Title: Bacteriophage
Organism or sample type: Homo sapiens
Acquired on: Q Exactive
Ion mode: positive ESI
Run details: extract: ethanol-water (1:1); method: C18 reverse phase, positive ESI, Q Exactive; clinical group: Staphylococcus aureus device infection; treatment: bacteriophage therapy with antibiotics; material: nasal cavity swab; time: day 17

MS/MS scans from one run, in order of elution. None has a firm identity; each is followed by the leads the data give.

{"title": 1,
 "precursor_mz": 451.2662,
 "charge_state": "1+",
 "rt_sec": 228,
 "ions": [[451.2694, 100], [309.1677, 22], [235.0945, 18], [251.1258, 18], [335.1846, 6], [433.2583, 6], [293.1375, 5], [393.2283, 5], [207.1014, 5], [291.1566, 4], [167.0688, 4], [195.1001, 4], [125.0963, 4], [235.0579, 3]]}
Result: Small ions: 125.0963 C8H13O+.

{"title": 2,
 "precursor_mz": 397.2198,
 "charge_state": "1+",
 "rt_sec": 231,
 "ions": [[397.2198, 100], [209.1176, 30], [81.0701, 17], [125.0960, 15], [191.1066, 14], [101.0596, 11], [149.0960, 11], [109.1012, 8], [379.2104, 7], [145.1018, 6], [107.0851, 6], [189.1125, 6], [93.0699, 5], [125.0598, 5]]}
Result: Candidate ion formulas, none certain: C19H34NaO7+ (score 0.71, explains 96%). Top candidate: [M+Na]+ of C19H34O7. Assuming C19H34NaO7+: fragment formulas: 379.2104 C19H32NaO6+, 209.1176 C12H17O3+, 191.1066 C12H15O2+, 189.1125 C9H17O4+, 149.0960 C10H13O+, 145.1018 C11H13+, 125.0960 C8H13O+, 125.0598 C7H9O2+, 109.1012 C8H13+, 107.0851 C8H11+, 101.0596 C5H9O2+, 93.0699 C7H9+, 81.0701 C6H9+. Neutral losses: H2O to 379.2104.

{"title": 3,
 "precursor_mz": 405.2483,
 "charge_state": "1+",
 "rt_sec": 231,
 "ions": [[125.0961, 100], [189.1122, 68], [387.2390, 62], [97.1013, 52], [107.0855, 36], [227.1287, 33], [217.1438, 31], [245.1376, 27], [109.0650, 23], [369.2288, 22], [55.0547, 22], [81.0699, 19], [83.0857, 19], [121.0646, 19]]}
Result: Ion formula probably C20H37O8+.
Peak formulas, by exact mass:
387.2390 = C20H35O7+ loss of H2O
245.1376 = C12H21O5+
227.1287 = C12H19O4+
217.1438 = C11H21O4+
189.1122 = C9H17O4+
125.0961 = C8H13O+
121.0646 = C8H9O+
109.0650 = C7H9O+
107.0855 = C8H11+
97.1013 = C7H13+
83.0857 = C6H11+
81.0699 = C6H9+
55.0547 = C4H7+

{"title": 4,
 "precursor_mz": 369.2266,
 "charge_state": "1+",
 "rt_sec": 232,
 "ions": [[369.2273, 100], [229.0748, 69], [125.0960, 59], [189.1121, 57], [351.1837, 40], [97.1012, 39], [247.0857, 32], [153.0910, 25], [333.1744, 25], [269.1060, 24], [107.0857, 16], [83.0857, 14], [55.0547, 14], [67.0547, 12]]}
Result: Ion C20H33O6+, likely [M+H]+ of C20H32O6; structure open. This ion alone may not settle the call. (p = 0.74).
Peak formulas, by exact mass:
369.2273 = precursor
189.1121 = C9H17O4+
153.0910 = C9H13O2+
125.0960 = C8H13O+
107.0857 = C8H11+
97.1012 = C7H13+
83.0857 = C6H11+
67.0547 = C5H7+
55.0547 = C4H7+

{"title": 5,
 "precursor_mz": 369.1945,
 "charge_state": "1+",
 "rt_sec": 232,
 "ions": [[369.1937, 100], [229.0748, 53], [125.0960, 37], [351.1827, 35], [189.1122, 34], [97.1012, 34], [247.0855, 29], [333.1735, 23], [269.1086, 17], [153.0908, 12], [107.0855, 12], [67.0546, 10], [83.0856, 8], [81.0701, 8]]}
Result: Candidate ion formulas, none certain: C16H33O7S+ (score 0.14, explains 82%). Neutral losses: 2 H2O to 333.1735. Small ions: 125.0960 C8H13O+, 107.0855 C8H11+, 97.1012 C7H13+, 83.0856 C6H11+, 81.0701 C6H9+, 67.0546 C5H7+.

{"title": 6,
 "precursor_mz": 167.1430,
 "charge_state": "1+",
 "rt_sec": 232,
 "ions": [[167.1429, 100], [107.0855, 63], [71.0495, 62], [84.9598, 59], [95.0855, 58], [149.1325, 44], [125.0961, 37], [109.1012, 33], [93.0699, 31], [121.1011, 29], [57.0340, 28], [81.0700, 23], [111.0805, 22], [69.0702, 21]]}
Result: Ion C11H19O+, likely [M+H]+ of C11H18O; structure open. (p = 0.82).
Peak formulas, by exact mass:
167.1429 = precursor
149.1325 = C11H17+ loss of H2O
125.0961 = C8H13O+ loss of C3H6
121.1011 = C9H13+ loss of C2H6O
111.0805 = C7H11O+ loss of C4H8
109.1012 = C8H13+ loss of C3H6O
107.0855 = C8H11+ loss of C3H8O
95.0855 = C7H11+ loss of C4H8O
93.0699 = C7H9+ loss of C4H10O
81.0700 = C6H9+ loss of C5H10O
71.0495 = C4H7O+ loss of C7H12
69.0702 = C5H9+ loss of C6H10O
57.0340 = C3H5O+

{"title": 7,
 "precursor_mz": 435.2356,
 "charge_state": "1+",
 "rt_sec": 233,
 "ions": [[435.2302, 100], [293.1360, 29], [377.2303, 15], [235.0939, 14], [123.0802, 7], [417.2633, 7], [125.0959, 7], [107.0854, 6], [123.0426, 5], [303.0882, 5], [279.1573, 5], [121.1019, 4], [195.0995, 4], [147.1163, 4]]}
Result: Ion formula probably C22H36NaO7+. (p = 0.80).
Peak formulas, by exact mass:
435.2302 = precursor
377.2303 = C20H34NaO5+ loss of C2H2O2
293.1360 = C14H22NaO5+
279.1573 = C14H24NaO4+
235.0939 = C11H16NaO4+
195.0995 = C9H16NaO3+
147.1163 = C11H15+
125.0959 = C8H13O+
123.0802 = C8H11O+
123.0426 = C5H8NaO2+
121.1019 = C9H13+
107.0854 = C8H11+
Ranked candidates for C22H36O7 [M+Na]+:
Phomol, CCCCCC1OC(=O)CC(O)C(O)C=CC(O)C1OC(=O)C(C)=CC(C)CC: 0.08
CCC1(C)CC(=O)C2(O)C(C)(O1)C(OC(C)=O)C(O)C1C(C)(C)CCC(O)C12C: 0.04
none of these: 0.88

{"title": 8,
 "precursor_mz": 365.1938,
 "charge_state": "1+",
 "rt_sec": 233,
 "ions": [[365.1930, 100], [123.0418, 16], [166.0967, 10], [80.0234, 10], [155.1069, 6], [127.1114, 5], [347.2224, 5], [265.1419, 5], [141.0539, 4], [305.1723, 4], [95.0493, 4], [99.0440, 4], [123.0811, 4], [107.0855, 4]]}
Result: Ion C18H30NaO6+, likely [M+Na]+ of C18H30O6; structure open. A better scan would help confirm this. (p = 0.85).
Peak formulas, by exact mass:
365.1930 = precursor
305.1723 = C16H26NaO4+ loss of C2H4O2
265.1419 = C13H22NaO4+
155.1069 = C9H15O2+
141.0539 = C7H9O3+
127.1114 = C8H15O+
123.0811 = C8H11O+
123.0418 = C5H8NaO2+
107.0855 = C8H11+
99.0440 = C5H7O2+
95.0493 = C6H7O+
